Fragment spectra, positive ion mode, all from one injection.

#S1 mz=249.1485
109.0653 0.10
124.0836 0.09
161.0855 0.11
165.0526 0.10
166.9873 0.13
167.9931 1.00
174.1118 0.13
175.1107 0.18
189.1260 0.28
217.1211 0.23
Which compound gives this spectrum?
Best ion formula, uncertain: C15H21O3+. Some main peaks are unassigned, so the spectrum may be mixed. RT = 5.1 min

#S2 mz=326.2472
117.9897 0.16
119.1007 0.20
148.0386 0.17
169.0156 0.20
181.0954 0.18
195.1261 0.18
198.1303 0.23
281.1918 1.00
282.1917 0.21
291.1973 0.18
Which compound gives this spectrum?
Formula candidates: C22H32NO+, score 0.29. RT = 5.0 min

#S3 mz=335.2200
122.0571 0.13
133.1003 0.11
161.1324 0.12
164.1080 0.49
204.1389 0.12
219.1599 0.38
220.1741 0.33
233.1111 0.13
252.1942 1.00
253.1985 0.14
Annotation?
Best ion formula, uncertain: C20H31O4+. This scan alone may not settle the call. Some main peaks are unassigned, so the spectrum may be mixed. RT = 5.3 min

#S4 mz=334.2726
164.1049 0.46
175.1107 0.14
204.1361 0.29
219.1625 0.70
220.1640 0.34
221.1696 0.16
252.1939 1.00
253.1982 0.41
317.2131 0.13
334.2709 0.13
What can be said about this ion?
Best ion formula, uncertain: C21H36NO2+. RT = 5.3 min

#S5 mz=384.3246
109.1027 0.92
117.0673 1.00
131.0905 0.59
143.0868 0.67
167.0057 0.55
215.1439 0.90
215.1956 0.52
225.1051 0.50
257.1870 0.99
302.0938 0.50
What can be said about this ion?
No annotation. RT = 5.2 min

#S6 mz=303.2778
139.1225 1.00 [C8H15N2+]
140.1275 0.09
143.0892 0.04
221.2017 0.58 [C14H25N2+]
222.2032 0.09
303.2792 0.67 [C20H35N2+ precursor]
Identity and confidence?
Best ion formula, uncertain: C20H35N2+. RT = 5.4 min.
Structure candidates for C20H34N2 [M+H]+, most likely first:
  0.13 N,N'-dicyclohexyloct-2-ynimidamide, CCCCCC#CC(=NC1CCCCC1)NC1CCCCC1
  0.07 CC1(C)C(=NC2CCCCC2)C(C)(C)C1=NC1CCCCC1
  0.80 other

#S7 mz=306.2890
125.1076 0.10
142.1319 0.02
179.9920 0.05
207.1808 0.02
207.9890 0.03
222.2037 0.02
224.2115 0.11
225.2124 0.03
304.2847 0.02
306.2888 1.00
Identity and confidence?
Fragments with one fitting formula: 125.1076 C7H13N2+. RT = 5.4 min

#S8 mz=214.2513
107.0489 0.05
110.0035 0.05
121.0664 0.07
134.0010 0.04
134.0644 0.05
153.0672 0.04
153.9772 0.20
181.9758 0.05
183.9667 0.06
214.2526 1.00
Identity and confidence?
Best ion formula, uncertain: C14H32N+. This scan alone may not settle the call. RT = 5.2 min

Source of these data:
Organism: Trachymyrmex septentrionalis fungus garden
Mass spectrometer: maXis
Study design: Fungus garden extracts from Trachymyrmex septentrionalis ant colonies were profiled by LC-MS/MS to test an ion identity networking workflow. The design is observational across colonies, with methanol blanks and a standard mix.
Extract: dichloromethane-methanol 2:1
Material: fungus garden
Latitude and longitude as deposited: 32.88 N, 81.95 W
Method: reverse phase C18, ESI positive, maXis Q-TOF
Study: IIN - Fungus-growing T. septentrionalis Gardens Extracts LC-MS/MS
Keywords: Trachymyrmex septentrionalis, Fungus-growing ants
